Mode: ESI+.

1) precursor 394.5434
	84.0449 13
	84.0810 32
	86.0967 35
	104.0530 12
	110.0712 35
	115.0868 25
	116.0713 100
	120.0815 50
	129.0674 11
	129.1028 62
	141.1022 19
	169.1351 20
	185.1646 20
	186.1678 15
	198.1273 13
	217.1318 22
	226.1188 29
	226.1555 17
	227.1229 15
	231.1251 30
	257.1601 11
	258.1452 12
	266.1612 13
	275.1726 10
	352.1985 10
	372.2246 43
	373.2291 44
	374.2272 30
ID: Low-mass fragments fit 169.1351 C9H17N2O+, 120.0815 C8H10N+, 116.0713 C5H10NO2+, 115.0868 C5H11N2O+, 86.0967 C5H12N+, 84.0810 C5H10N+, 84.0449 C4H6NO+. No formula scored well. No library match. RT 140 s.

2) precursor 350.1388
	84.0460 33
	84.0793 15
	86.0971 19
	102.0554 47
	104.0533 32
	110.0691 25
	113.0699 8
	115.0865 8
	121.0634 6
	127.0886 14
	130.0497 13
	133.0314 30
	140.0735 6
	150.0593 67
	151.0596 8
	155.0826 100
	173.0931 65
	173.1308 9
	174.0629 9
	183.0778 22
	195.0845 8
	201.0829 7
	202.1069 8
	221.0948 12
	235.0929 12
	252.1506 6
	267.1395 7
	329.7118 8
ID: Tentatively Glu-Ala-Met, CSCCC(NC(=O)C(C)NC(=O)C(N)CCC(=O)O)C(=O)O or a related isomer (C13H23N3O6S, [M+H]+). Class: Polypeptides. (p = 0.60). RT 64 s.
Peak formulas, by exact mass: m/z 86.0971 C5H12N+ | m/z 102.0554 C4H8NO2+ | m/z 104.0533 C4H10NS+ | m/z 113.0699 C5H9N2O+ | m/z 115.0865 C5H11N2O+ | m/z 130.0497 C5H8NO3+ | m/z 133.0314 C5H9O2S+ | m/z 150.0593 C5H12NO2S+ | m/z 151.0596 C5H11O5+ (loss of C8H13N3OS) | m/z 155.0826 C7H11N2O2+ (loss of C6H13NO4S) | m/z 173.0931 C7H13N2O3+ (loss of C6H11NO3S) | m/z 183.0778 C8H11N2O3+ (loss of C5H13NO3S) | m/z 195.0845 C11H15OS+ (loss of C2H9N3O5) | m/z 202.1069 C9H16NO4+ (loss of C4H8N2O2S) | m/z 221.0948 C8H17N2O3S+ (loss of C5H7NO3) | m/z 235.0929 C8H15N2O6+ (loss of C5H9NS) | m/z 267.1395 C10H23N2O4S+ (loss of C3HNO2)
Candidates for C13H23N3O6S [M+H]+, with the chance of each: Glu-Ala-Met, CSCCC(NC(=O)C(C)NC(=O)C(N)CCC(=O)O)C(=O)O (0.60) | none of these (0.40)

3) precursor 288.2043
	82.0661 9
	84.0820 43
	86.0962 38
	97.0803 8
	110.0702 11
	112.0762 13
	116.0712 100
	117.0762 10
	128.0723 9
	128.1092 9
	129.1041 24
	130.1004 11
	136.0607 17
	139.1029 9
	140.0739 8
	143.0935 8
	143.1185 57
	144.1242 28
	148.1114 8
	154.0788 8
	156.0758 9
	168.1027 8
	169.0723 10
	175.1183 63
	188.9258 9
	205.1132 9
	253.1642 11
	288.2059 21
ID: Best ion formula, uncertain: C12H26N5O3+. (p = 0.56). RT 91 s.
Peak formulas, by exact mass: m/z 82.0661 C5H8N+ | m/z 84.0820 C5H10N+ | m/z 86.0962 C5H12N+ | m/z 110.0702 C5H8N3+ (loss of C7H18N2O3) | m/z 112.0762 C6H10NO+ (loss of C6H16N4O2) | m/z 116.0712 C5H10NO2+ (loss of C7H16N4O) | m/z 136.0607 C5H6N5+ (loss of C7H20O3) | m/z 143.0935 C5H11N4O+ (loss of C7H15NO2) | m/z 143.1185 C7H15N2O+ (loss of C5H11N3O2) | m/z 148.1114 C10H14N+ (loss of C2H12N4O3) | m/z 156.0758 C6H10N3O2+ (loss of C6H16N2O) | m/z 168.1027 C9H14NO2+ (loss of C3H12N4O) | m/z 175.1183 C6H15N4O2+ (loss of C6H11NO) | m/z 288.2059 C12H26N5O3+ precursor
Candidates for C12H25N5O3 [M+H]+, with the chance of each: LR dipeptide, CC(C)CC(N)C(=O)NC(CCCN=C(N)N)C(=O)O (0.23) | isoleucylarginine, CCC(C)C(N)C(=O)NC(CCCN=C(N)N)C(=O)O (0.14) | none of these (0.63)

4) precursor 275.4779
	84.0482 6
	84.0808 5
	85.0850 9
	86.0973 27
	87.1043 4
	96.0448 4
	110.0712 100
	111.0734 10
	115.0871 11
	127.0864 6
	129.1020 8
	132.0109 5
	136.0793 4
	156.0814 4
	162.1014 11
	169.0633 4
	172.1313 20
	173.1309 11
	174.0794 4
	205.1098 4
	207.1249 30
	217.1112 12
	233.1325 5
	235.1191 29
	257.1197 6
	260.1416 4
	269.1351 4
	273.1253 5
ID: No formula scored well. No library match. RT 62 s.

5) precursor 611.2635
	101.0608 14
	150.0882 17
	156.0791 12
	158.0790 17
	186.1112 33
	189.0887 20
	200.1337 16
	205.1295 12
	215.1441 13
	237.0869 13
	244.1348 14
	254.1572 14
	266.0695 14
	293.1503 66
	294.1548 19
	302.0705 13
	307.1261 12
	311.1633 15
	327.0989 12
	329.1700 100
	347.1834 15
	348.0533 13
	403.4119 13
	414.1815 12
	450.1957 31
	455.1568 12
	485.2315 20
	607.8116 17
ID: Low-mass fragments fit 101.0608 C5H9O2+. No formula scored well. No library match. RT 102 s.

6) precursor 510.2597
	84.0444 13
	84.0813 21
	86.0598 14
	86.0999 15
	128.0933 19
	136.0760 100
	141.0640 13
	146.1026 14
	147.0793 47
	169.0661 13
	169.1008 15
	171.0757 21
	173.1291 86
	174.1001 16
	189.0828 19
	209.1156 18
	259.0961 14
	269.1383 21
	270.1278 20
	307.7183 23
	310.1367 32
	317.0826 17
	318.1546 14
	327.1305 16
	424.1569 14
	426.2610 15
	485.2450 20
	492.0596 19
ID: Low-mass fragments fit 86.0598 C4H8NO+, 84.0813 C5H10N+, 84.0444 C4H6NO+. No formula scored well. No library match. RT 106 s.

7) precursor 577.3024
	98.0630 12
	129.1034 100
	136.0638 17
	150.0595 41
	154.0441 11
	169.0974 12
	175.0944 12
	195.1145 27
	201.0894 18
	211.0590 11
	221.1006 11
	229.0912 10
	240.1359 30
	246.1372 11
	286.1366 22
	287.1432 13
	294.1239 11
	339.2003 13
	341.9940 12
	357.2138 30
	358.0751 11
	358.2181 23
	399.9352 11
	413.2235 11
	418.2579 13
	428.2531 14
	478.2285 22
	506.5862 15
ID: Low-mass fragments fit 129.1034 C6H13N2O+. No formula scored well. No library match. RT 86 s.

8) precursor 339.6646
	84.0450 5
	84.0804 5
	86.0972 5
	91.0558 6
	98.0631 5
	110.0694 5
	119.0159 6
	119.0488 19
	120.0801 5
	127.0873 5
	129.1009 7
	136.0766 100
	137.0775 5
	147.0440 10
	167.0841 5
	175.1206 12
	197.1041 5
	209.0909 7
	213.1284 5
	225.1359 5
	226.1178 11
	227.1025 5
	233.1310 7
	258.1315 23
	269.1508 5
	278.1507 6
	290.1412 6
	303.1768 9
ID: Low-mass fragments fit 136.0766 C8H10NO+, 84.0804 C5H10N+. No formula scored well. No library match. RT 64 s.

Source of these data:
Organism: Prevotella nigrescens
Acquired on: maXis
Preparation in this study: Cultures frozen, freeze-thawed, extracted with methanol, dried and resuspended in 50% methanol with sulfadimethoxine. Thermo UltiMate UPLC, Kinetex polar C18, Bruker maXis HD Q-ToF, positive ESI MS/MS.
Medium: fecal culture medium with bile salts
Time: 72 h anaerobic incubation
Strain: Prevotella nigrescens CC14M
Method: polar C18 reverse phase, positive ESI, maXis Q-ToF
Material: bacterial culture
Extract: methanol
Data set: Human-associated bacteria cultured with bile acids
